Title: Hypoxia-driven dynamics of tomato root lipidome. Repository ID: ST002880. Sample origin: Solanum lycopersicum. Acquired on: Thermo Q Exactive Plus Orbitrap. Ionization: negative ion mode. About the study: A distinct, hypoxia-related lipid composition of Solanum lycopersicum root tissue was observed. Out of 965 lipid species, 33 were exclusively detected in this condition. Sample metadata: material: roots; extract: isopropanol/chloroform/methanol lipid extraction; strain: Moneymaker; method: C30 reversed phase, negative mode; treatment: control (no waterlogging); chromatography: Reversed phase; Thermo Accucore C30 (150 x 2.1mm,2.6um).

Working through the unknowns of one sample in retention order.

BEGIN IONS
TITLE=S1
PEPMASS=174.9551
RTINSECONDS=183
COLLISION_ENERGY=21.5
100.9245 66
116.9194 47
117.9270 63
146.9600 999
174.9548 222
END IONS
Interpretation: Reads as inorganic or metal-containing ion. Estimated probability 0.80.

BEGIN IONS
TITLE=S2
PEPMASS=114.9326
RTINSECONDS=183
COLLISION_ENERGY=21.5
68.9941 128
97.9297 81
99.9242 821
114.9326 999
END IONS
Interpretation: Reads as inorganic or metal-containing ion. A better scan would help confirm this. Estimated probability 0.78.

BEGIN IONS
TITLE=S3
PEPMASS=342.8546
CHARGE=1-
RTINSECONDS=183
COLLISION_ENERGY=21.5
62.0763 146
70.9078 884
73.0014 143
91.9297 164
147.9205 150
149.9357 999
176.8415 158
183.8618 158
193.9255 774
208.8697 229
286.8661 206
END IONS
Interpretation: Reads as inorganic or metal-containing ion. Estimated probability 0.65.

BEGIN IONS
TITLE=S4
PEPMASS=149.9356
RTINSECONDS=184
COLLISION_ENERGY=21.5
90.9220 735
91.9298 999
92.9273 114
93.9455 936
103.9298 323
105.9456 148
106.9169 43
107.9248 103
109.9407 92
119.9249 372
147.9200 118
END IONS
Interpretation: Reads as inorganic or metal-containing ion. Estimated probability 0.80.

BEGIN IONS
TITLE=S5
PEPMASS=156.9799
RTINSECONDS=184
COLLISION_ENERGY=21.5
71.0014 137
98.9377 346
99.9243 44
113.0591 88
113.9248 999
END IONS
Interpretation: Reads as inorganic or metal-containing ion. Estimated probability 0.80.

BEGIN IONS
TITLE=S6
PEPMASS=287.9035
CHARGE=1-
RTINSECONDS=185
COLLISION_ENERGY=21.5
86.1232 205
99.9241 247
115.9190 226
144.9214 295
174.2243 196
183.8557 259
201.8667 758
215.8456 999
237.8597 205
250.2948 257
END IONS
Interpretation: Reads as inorganic or metal-containing ion. Estimated probability 0.80.

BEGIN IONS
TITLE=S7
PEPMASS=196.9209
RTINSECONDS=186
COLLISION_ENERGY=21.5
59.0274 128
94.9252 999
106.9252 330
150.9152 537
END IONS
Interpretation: Reads as inorganic or metal-containing ion. A better scan would help confirm this. Estimated probability 0.78.

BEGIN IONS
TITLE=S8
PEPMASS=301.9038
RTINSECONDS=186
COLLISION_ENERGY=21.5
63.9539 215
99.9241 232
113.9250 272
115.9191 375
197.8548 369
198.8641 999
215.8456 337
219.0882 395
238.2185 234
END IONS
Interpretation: Reads as inorganic or metal-containing ion. Estimated probability 0.80.

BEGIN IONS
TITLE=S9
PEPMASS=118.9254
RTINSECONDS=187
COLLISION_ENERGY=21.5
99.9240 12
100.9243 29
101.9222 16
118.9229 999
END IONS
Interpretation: Reads as inorganic or metal-containing ion. Estimated probability 0.80.

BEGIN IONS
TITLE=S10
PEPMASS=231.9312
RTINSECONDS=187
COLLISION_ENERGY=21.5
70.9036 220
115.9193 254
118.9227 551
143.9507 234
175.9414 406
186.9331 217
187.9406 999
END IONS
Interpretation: Reads as inorganic or metal-containing ion. Estimated probability 0.80.

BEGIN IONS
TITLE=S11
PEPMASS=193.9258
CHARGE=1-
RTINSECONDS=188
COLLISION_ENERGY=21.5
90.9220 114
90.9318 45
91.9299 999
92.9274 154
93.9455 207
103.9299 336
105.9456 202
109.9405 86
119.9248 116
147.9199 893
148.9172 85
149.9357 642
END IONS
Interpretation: Reads as inorganic or metal-containing ion. Estimated probability 0.80.

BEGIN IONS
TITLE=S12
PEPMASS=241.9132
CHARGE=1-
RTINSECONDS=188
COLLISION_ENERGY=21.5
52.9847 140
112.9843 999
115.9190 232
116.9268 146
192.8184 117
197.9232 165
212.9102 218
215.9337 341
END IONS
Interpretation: Reads as inorganic or metal-containing ion. Estimated probability 0.80.

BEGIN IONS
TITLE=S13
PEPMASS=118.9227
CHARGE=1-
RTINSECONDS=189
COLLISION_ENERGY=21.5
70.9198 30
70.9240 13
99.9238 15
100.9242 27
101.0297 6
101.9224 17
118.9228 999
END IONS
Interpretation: Reads as inorganic or metal-containing ion. Estimated probability 0.80.

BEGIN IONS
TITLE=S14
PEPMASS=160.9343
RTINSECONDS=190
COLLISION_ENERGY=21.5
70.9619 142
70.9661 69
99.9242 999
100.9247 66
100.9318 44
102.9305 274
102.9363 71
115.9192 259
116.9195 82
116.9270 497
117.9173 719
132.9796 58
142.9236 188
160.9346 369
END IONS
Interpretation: Reads as inorganic or metal-containing ion. Estimated probability 0.80. The spectrum may be mixed.

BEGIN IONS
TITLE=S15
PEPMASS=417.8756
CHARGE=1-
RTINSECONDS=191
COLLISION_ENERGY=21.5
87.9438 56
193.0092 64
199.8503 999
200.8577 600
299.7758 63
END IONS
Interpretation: Reads as inorganic or metal-containing ion. Estimated probability 0.80.

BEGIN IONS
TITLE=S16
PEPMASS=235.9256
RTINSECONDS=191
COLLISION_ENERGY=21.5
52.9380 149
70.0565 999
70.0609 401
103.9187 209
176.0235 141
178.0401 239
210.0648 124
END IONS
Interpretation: Reads as inorganic or metal-containing ion. A better scan would help confirm this. Estimated probability 0.78.
